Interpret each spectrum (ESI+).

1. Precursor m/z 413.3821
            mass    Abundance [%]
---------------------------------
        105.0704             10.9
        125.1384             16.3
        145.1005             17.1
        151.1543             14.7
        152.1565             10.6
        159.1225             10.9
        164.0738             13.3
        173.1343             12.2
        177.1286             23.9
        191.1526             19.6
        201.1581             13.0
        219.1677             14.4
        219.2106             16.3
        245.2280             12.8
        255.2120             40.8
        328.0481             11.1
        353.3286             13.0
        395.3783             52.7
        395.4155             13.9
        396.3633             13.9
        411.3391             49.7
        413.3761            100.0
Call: Small ions: 105.0704 C8H9+. RT = 8.3 min

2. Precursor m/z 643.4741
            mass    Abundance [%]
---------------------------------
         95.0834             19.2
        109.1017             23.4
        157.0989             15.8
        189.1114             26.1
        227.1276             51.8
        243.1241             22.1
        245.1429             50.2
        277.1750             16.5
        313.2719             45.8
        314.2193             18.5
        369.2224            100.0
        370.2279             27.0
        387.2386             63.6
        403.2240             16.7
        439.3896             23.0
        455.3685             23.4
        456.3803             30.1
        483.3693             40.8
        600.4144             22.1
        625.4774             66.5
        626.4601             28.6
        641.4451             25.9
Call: Ion formula C36H67O9+; adduct and structure open. A better scan would help confirm this. Some main peaks are unassigned, so the spectrum may be mixed. RT = 8.1 min

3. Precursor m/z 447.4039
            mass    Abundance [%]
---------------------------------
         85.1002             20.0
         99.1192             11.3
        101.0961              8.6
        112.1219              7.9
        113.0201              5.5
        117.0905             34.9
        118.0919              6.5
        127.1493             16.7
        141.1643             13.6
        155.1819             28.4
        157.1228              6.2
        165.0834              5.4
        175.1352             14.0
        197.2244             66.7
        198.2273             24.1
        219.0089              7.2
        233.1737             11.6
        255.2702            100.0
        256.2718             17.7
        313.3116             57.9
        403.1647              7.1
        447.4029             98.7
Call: C26H55O5+; most likely C26H54O5 as [M+H]+. No structure assigned. RT = 8.4 min

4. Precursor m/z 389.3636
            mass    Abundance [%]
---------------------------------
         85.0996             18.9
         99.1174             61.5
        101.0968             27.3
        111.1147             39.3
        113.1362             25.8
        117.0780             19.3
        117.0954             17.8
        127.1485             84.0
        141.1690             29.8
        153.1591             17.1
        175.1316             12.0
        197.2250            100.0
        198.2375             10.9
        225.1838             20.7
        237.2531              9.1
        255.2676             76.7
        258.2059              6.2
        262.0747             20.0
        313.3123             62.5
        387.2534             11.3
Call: Tentative composition C23H49O4+. A better scan would help confirm this. RT = 8.2 min.
Peaks: 255.2676 = C17H35O+ loss of C6H14O3; 197.2250 = C14H29+ loss of C9H20O4; 175.1316 = C9H19O3+; 127.1485 = C9H19+; 101.0968 = C6H13O+; 99.1174 = C7H15+
Structure candidates for C23H48O4 [M+H]+, most likely first: 2-[2-(2-tetradecoxypropoxy)propoxy]propan-1-ol, CCCCCCCCCCCCCCOC(C)COC(C)COC(C)CO: 0.13; 1-[2-(2-tetradecoxypropoxy)propoxy]propan-1-ol, CCCCCCCCCCCCCCOC(C)COC(C)COC(O)CC: 0.11; CCCCCCCCCCCCCCOCC(C)OCC(C)OCC(C)O: 0.09; 2,2-bis(hydroxymethyl)henicosane-1,3-diol, CCCCCCCCCCCCCCCCCCC(O)C(CO)(CO)CO: 0.04; 2-[2-(2-tetradecan-4-yloxypropoxy)propoxy]propan-1-ol, CCCCCCCCCCC(CCC)OC(C)COC(C)COC(C)CO: 0.04; none of these: 0.59

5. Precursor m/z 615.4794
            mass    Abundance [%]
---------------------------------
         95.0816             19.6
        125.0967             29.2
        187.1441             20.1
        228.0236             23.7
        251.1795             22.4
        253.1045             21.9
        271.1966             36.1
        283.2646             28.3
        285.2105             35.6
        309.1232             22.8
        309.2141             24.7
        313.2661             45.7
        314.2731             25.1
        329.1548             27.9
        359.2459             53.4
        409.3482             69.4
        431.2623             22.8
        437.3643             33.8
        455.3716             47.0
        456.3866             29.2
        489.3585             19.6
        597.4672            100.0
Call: Neutral losses: H2O to 597.4672. Small ions: 125.0967 C8H13O+. RT = 8.2 min

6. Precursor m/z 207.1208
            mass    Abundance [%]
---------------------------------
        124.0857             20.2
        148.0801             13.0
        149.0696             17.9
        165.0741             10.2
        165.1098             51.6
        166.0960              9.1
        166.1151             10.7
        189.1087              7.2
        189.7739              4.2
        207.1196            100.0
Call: Tentative composition C8H16N4NaO+. Another ion of the same compound would help confirm this. RT = 8.3 min.
Peaks: 207.1196 = precursor; 166.0960 = C6H13N3NaO+ loss of C2H3N; 165.1098 = C6H14N4Na+ loss of C2H2O; 165.0741 = C5H10N4NaO+ loss of C3H6; 149.0696 = C6H10N2NaO+ loss of C2H6N2

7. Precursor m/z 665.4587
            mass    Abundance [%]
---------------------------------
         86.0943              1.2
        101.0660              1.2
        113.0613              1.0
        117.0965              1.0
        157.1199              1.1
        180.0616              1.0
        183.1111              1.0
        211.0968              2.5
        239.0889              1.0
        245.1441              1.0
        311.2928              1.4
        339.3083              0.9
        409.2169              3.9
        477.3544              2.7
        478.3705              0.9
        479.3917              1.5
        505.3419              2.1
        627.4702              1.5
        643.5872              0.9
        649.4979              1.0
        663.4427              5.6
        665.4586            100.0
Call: Ion formula C36H66NaO9+; adduct and structure open. Another ion of the same compound would help confirm this. RT = 8.1 min

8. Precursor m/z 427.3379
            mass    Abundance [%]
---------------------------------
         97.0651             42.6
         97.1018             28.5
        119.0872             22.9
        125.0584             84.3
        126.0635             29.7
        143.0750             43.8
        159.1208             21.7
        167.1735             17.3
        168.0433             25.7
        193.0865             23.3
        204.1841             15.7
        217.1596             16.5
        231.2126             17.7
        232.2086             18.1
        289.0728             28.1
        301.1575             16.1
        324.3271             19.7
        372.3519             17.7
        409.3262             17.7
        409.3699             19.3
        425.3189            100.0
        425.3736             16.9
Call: Tentative composition C25H47O5+. A better scan would help confirm this. RT = 8.1 min

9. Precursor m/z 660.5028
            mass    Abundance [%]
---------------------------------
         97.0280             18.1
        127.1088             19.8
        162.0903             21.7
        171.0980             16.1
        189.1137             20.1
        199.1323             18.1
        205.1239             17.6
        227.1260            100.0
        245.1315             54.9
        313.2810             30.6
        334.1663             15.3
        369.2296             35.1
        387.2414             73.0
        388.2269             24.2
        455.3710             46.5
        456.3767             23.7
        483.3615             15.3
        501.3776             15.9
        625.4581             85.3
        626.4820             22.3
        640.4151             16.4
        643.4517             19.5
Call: Ion formula C36H70NO9+; adduct and structure open. A better scan would help confirm this. RT = 8.1 min

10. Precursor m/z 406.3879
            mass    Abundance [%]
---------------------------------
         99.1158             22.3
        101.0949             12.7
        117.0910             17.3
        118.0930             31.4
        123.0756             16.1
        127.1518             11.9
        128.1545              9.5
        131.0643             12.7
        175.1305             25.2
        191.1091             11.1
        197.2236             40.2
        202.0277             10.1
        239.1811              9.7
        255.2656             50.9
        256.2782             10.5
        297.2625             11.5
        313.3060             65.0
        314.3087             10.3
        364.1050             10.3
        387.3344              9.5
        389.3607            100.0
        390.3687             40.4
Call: Tentative composition C23H52NO4+. Another ion of the same compound would help confirm this. Some main peaks are unassigned, so the spectrum may be mixed. RT = 8.2 min

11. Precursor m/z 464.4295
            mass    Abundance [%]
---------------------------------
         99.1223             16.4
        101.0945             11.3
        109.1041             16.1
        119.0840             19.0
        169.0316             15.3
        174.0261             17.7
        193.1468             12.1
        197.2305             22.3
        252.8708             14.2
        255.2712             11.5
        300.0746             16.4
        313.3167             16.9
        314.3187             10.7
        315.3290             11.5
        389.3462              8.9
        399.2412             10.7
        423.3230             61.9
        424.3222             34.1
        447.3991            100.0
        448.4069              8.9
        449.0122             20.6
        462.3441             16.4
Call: Tentative composition C26H58NO5+. A better scan would help confirm this. Some main peaks are unassigned, so the spectrum may be mixed. RT = 8.4 min

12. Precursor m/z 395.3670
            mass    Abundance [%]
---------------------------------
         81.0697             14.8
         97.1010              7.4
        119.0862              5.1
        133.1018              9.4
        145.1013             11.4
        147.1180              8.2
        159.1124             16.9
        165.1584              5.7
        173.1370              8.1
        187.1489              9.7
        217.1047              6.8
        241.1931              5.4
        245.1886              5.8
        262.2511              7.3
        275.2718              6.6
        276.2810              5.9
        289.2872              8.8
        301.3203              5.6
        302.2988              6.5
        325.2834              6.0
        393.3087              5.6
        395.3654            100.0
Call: Tentative composition C29H47+. RT = 8.3 min

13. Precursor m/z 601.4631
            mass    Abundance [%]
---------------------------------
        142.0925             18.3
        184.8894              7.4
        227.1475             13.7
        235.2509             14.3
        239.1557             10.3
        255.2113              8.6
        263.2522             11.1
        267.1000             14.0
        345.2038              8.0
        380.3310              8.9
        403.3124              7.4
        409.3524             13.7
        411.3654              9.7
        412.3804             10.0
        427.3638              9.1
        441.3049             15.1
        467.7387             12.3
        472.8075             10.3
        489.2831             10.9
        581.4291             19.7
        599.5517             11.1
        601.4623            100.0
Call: Tentative composition C32H66NaO8+. Another ion of the same compound would help confirm this. Some main peaks are unassigned, so the spectrum may be mixed. RT = 8.3 min

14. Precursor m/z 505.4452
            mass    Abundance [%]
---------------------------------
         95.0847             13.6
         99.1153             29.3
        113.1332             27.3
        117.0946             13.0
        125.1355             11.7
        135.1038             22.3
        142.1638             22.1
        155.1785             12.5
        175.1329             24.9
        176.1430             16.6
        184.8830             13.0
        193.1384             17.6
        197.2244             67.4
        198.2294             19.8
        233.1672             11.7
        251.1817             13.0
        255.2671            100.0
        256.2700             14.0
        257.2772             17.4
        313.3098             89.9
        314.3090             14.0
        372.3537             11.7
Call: Small ions: 155.1785 C11H23+, 113.1332 C8H17+. RT = 8.5 min

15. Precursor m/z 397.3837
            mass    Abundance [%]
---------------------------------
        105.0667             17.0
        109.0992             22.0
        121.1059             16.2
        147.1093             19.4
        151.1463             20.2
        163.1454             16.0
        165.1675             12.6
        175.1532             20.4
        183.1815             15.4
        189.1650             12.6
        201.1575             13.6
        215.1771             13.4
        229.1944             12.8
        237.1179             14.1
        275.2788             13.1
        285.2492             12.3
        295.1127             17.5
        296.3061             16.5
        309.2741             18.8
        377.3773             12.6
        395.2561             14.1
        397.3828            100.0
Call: Tentative composition C29H49+. Some main peaks are unassigned, so the spectrum may be mixed. RT = 8.2 min

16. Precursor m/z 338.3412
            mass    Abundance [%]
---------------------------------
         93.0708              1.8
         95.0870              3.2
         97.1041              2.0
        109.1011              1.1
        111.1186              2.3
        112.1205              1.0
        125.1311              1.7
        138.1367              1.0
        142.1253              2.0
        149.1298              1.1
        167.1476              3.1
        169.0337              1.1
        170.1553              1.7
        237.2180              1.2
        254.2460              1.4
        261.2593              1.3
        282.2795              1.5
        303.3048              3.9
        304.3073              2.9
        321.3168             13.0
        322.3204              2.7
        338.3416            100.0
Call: Likely the lipid FA 22:1 amide (C22H43NO, [M+H]+). RT = 8.3 min.
Peaks: 338.3416 = precursor; 321.3168 = C22H41O+ loss of NH3; 303.3048 = C22H39+ loss of H2O + NH3; 282.2795 = C18H36NO+ loss of C4H8; 261.2593 = C19H33+ loss of C3H11NO; 254.2460 = C16H32NO+ loss of C6H12; 125.1311 = C9H17+; 109.1011 = C8H13+; 93.0708 = C7H9+

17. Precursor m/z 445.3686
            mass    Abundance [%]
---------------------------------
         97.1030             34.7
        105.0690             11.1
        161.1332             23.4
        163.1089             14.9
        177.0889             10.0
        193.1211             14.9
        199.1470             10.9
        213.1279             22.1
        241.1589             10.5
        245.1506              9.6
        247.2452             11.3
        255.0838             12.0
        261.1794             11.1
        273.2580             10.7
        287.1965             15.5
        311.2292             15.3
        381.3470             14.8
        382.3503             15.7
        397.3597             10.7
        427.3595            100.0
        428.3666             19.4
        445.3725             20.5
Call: Tentative composition C29H49O3+. RT = 8.2 min.
Peaks: 445.3725 = precursor; 428.3666 = C29H48O2+•; 427.3595 = C29H47O2+ loss of H2O; 273.2580 = C20H33+ loss of C9H16O3; 241.1589 = C17H21O+; 213.1279 = C15H17O+; 199.1470 = C15H19+; 193.1211 = C12H17O2+; 161.1332 = C12H17+; 105.0690 = C8H9+

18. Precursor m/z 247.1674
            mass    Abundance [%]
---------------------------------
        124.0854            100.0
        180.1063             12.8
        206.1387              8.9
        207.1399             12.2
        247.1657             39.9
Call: Ion formula C12H19N6+; adduct and structure open. A better scan would help confirm this. Some main peaks are unassigned, so the spectrum may be mixed. RT = 8.5 min

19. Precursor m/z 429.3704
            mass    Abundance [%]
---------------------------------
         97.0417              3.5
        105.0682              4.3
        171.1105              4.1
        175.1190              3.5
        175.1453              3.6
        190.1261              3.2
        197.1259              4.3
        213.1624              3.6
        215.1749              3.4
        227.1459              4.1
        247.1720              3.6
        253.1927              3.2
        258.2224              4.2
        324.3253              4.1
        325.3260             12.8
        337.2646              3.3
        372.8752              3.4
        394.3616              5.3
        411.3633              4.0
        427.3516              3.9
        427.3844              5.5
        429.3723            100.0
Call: Ion formula C29H49O2+; adduct and structure open. A better scan would help confirm this. RT = 8.4 min

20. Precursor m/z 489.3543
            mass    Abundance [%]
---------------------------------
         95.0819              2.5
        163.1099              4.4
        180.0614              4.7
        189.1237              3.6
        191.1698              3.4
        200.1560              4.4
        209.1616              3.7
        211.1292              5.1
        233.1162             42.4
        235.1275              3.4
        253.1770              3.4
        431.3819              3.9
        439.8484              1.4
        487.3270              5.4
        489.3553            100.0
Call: Tentative composition C30H49O5+. A better scan would help confirm this. RT = 8.2 min.
Peaks: 489.3553 = precursor; 233.1162 = C14H17O3+; 200.1560 = C15H20+•

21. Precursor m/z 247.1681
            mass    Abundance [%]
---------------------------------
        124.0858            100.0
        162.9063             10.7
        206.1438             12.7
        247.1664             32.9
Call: Tentative composition C12H19N6+. A better scan would help confirm this. RT = 8.2 min.
Peaks: 247.1664 = precursor; 124.0858 = C6H10N3+ loss of C6H9N3

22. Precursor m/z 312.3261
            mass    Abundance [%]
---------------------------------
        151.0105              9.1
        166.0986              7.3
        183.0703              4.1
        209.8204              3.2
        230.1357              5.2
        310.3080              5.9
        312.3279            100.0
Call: Tentative composition C20H42NO+. RT = 8.4 min

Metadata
Source: Homo sapiens
Instrument: maXis
Preparation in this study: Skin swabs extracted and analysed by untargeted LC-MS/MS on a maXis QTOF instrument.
Clinical group: healthy
Material: skin swab
Study: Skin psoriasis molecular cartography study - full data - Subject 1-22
